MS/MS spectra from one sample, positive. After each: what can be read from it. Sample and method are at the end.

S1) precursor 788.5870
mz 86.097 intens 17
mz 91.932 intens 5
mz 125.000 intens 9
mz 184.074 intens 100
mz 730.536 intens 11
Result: Tentative composition C42H83N3O8P+. RT 11.1 min.
Annotated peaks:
  86.097 = C5H12N+
  125.000 = C2H6O4P+

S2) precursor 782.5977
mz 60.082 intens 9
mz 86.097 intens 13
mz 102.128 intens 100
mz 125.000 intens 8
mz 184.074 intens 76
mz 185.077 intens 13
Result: Fragments with one fitting formula: 102.128 C6H16N+, 86.097 C5H12N+, 60.082 C3H10N+. Formula: undetermined. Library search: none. RT 11.1 min.

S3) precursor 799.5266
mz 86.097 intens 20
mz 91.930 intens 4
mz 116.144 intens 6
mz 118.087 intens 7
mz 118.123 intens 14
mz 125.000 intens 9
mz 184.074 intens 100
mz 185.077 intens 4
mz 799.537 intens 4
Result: Fragments with one fitting formula: 118.123 C6H16NO+, 118.087 C5H12NO2+, 116.144 C7H18N+, 86.097 C5H12N+. Formula: undetermined. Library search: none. RT 11.1 min.

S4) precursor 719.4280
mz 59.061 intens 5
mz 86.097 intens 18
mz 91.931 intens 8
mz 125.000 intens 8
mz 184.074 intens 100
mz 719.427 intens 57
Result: Fragments with one fitting formula: 86.097 C5H12N+, 59.061 C2H7N2+. Formula: undetermined. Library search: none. RT 11.2 min.

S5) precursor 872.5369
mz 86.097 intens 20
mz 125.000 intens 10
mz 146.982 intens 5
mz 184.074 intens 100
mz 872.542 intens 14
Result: Tentative composition C47H80NNaO10P+. This ion alone may not settle the call. RT 11.2 min.
Annotated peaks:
  86.097 = C5H12N+
  146.982 = C2H5NaO4P+
  872.542 = C47H80NNaO10P+ precursor

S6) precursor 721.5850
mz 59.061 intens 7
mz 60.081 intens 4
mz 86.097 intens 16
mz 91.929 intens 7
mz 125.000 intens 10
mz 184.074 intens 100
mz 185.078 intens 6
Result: A weak lead: SM 34:0;O3, C39H81N2O7P, [M+H]+. This scan alone may not settle the call. RT 11.2 min.
Annotated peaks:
  59.061 = C2H7N2+
  60.081 = C3H10N+
  86.097 = C5H12N+
  125.000 = C2H6O4P+

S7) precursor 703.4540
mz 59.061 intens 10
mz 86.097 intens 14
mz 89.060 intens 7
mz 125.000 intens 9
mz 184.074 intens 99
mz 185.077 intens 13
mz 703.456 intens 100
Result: Fragments with one fitting formula: 89.060 C4H9O2+, 86.097 C5H12N+, 59.061 C2H7N2+. Formula: undetermined. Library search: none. RT 11.3 min.

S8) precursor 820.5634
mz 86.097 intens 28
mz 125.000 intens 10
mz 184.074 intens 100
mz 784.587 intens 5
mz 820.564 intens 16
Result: Tentative composition C47H81NO8P+. RT 11.4 min.

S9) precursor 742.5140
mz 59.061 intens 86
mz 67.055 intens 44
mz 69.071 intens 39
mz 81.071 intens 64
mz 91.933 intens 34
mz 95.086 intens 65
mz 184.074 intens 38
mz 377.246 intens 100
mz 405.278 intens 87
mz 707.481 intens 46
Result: Mass differences fit H2O + NH3 to 707.481. Fragments with one fitting formula: 95.086 C7H11+, 81.071 C6H9+, 69.071 C5H9+, 67.055 C5H7+, 59.061 C2H7N2+. Formula: undetermined. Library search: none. RT 11.4 min.

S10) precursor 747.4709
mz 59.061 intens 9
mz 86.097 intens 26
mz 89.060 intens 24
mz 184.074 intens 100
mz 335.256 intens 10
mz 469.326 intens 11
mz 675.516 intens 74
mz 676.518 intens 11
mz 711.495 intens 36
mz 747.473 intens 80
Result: Mass differences fit HCl to 711.495. Fragments with one fitting formula: 89.060 C4H9O2+, 86.097 C5H12N+, 59.061 C2H7N2+. Possible markers: 89.060 (polyethylene glycol unit). Formula: undetermined. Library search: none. RT 11.4 min.

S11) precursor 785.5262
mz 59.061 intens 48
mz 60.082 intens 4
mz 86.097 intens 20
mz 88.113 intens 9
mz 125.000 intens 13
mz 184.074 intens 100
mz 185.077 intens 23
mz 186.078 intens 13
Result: Fragments with one fitting formula: 88.113 C5H14N+, 86.097 C5H12N+, 59.061 C2H7N2+. Formula: undetermined. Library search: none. RT 11.5 min.

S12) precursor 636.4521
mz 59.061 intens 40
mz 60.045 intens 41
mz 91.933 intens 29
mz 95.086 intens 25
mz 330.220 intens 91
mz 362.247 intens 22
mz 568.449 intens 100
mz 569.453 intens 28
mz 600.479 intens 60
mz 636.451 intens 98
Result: Tentative composition C35H68Cl2NO4+. RT 11.6 min.
Annotated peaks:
  60.045 = C2H6NO+
  95.086 = C7H11+
  330.220 = C18H33ClNO2+
  362.247 = C19H37ClNO3+
  568.449 = C34H63ClNO3+ (loss of CH5ClO)
  600.479 = C35H67ClNO4+ (loss of HCl)
  636.451 = C35H68Cl2NO4+ precursor

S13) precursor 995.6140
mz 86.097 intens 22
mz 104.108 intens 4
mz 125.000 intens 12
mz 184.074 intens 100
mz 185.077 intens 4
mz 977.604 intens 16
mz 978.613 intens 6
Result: Mass differences fit H2O to 977.604. Fragments with one fitting formula: 86.097 C5H12N+. Formula: undetermined. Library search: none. RT 11.6 min.

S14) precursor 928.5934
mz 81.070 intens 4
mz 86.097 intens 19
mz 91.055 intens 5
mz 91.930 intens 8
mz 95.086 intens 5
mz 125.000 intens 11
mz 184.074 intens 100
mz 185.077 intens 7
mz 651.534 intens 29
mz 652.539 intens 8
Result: Tentative composition C49H87NO13P+. This scan alone may not settle the call. RT 11.7 min.
Annotated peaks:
  81.070 = C6H9+
  91.055 = C7H7+
  95.086 = C7H11+
  125.000 = C2H6O4P+

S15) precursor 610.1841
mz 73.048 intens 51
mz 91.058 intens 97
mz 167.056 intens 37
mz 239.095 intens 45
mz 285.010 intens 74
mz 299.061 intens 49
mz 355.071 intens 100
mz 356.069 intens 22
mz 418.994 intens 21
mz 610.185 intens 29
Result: Likely siloxane background ion. RT 11.7 min.

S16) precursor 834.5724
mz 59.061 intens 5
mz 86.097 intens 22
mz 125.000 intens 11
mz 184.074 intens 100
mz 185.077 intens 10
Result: Fragments with one fitting formula: 86.097 C5H12N+, 59.061 C2H7N2+. Formula: undetermined. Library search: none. RT 11.8 min.

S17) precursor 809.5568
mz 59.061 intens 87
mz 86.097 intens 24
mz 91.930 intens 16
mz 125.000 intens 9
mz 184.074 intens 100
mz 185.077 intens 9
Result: Fragments with one fitting formula: 86.097 C5H12N+, 59.061 C2H7N2+. Formula: undetermined. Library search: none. RT 11.8 min.

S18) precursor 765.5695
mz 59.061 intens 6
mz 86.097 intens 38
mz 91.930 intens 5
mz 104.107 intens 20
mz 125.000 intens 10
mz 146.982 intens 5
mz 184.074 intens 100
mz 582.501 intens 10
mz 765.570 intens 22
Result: Fragments with one fitting formula: 104.107 C5H14NO+, 86.097 C5H12N+, 59.061 C2H7N2+. Possible markers: 104.107 (choline). Formula: undetermined. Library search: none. RT 11.9 min.

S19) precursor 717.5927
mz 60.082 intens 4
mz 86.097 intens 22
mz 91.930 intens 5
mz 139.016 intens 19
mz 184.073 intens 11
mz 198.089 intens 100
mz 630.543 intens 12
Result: C40H82N2O6P+; most likely C40H82N2O6P as [M]+. No structure assigned. RT 11.9 min.
Annotated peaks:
  60.082 = C3H10N+
  86.097 = C5H12N+
  139.016 = C3H8O4P+
  198.089 = C6H17NO4P+

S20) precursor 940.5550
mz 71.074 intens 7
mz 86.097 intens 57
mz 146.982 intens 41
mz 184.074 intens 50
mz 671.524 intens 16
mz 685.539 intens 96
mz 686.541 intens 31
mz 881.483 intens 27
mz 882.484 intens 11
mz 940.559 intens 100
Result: Mass differences fit C3H9N to 881.483. Fragments with one fitting formula: 86.097 C5H12N+. Formula: undetermined. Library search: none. RT 12.0 min.

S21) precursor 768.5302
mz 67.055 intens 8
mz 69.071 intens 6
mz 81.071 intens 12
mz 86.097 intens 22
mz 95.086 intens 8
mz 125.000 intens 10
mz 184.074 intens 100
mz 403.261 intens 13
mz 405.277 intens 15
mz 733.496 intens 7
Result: Fragments with one fitting formula: 95.086 C7H11+, 86.097 C5H12N+, 81.071 C6H9+, 69.071 C5H9+, 67.055 C5H7+. Formula: undetermined. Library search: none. RT 12.0 min.

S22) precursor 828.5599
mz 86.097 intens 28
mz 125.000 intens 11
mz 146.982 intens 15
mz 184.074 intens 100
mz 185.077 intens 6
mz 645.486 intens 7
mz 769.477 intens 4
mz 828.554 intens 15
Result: Probably PC 40:9, C48H78NO8P, as [M+H]+. RT 12.0 min.
Annotated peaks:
  86.097 = C5H12N+
  125.000 = C2H6O4P+
  828.554 = C48H79NO8P+ precursor

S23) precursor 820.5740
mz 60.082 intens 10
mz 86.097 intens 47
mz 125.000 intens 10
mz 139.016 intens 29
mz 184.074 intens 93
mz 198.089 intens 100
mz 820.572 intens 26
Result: Fragments with one fitting formula: 86.097 C5H12N+, 60.082 C3H10N+. Formula: undetermined. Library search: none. RT 12.1 min.

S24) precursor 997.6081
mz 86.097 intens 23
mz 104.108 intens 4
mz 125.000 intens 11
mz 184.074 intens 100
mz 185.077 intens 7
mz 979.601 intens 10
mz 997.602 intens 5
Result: Mass differences fit H2O to 979.601. Fragments with one fitting formula: 86.097 C5H12N+. Formula: undetermined. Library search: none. RT 12.1 min.

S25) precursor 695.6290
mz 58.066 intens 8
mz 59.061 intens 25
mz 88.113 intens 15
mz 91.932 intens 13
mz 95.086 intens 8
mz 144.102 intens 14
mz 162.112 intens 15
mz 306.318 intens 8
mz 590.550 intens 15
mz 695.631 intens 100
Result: Tentative composition C42H83N2O5+. RT 12.1 min.
Annotated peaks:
  58.066 = C3H8N+
  59.061 = C2H7N2+
  88.113 = C5H14N+
  95.086 = C7H11+
  144.102 = C7H14NO2+
  162.112 = C7H16NO3+
  306.318 = C21H40N+
  590.550 = C38H72NO3+
  695.631 = C42H83N2O5+ precursor

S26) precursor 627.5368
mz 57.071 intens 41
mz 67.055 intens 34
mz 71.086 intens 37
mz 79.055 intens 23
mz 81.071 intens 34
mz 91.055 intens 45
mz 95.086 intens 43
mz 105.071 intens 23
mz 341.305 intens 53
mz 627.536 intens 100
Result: Tentative composition C41H71O4+. RT 12.1 min.
Annotated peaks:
  57.071 = C4H9+
  67.055 = C5H7+
  71.086 = C5H11+
  79.055 = C6H7+
  81.071 = C6H9+
  91.055 = C7H7+
  95.086 = C7H11+
  105.071 = C8H9+
  341.305 = C21H41O3+
  627.536 = C41H71O4+ precursor

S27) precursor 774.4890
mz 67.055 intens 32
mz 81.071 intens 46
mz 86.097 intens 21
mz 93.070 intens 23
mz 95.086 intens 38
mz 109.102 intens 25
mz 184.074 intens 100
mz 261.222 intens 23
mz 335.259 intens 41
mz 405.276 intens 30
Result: Fragments with one fitting formula: 109.102 C8H13+, 95.086 C7H11+, 93.070 C7H9+, 86.097 C5H12N+, 81.071 C6H9+, 67.055 C5H7+. Formula: undetermined. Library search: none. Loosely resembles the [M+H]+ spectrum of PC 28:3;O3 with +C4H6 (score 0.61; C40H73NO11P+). RT 12.1 min.

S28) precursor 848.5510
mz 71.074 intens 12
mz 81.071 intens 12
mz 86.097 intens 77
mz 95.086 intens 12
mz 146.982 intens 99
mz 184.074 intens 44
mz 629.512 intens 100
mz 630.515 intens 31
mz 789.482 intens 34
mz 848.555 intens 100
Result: Mass differences fit C3H9N to 789.482. Fragments with one fitting formula: 95.086 C7H11+, 86.097 C5H12N+, 81.071 C6H9+. Formula: undetermined. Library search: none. RT 12.1 min.

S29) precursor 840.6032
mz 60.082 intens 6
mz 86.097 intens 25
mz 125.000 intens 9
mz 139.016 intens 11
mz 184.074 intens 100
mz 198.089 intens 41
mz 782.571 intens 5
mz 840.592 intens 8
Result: Fragments with one fitting formula: 86.097 C5H12N+, 60.082 C3H10N+. Formula: undetermined. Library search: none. RT 12.2 min.

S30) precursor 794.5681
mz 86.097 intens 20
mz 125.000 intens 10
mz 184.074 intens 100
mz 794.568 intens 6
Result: Tentative composition C45H81NO8P+. RT 12.2 min.
Annotated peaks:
  86.097 = C5H12N+
  125.000 = C2H6O4P+
  794.568 = C45H81NO8P+ precursor

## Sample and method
Species: Homo sapiens
MS platform: Q-Exactive
Preparation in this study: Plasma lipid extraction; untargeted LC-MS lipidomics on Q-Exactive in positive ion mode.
Clinical group: early-stage lung cancer
Method: positive mode LC-MS, Q-Exactive
Material: plasma
Project: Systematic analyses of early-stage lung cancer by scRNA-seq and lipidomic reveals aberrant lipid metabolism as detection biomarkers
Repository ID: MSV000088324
